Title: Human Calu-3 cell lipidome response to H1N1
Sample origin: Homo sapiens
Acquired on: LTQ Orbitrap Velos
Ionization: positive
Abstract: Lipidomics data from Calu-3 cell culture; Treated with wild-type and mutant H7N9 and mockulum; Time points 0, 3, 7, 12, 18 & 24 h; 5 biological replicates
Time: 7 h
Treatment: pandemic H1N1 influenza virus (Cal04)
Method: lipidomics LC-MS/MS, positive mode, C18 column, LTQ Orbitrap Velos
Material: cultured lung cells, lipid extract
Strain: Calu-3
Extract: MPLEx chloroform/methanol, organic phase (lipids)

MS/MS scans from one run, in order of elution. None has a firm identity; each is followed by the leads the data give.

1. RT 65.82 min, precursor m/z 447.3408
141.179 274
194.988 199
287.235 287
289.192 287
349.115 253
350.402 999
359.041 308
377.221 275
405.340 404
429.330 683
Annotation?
Mass differences fit H2O to 429.330.

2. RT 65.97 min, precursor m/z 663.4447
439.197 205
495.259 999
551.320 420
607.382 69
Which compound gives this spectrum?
Tentative formulas, best first: C38H63O9+ 0.24.

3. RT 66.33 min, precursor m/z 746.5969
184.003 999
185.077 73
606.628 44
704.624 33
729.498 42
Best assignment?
Best ion formula, uncertain: C42H83NO7P+. The selected precursor is its M+2 isotope peak.

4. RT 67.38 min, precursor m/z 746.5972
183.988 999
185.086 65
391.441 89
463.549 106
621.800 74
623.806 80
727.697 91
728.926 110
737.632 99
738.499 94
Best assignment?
Best ion formula, uncertain: C42H83NO7P+. The selected precursor is its M+2 isotope peak.

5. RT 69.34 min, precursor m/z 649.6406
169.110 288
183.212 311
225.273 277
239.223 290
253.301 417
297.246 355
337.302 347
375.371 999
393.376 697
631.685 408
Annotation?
Not annotated.

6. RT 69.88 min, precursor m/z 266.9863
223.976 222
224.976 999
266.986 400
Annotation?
Likely inorganic or metal-containing ion. Estimated probability 0.80.

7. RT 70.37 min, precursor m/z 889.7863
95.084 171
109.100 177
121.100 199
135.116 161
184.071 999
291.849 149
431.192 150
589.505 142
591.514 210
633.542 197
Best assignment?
Fragments with one fitting formula: 135.116 C10H15+, 121.100 C9H13+.

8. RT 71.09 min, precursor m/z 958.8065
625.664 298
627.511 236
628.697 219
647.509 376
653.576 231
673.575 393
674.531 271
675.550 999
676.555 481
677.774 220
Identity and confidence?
Best ion formula, uncertain: C57H109NNaO8+. Another ion of the same compound would help confirm this. Estimated probability 0.64.
Peak formulas, by exact mass: 674.531 = C39H73NNaO6+ | 675.550 = C40H76NaO6+
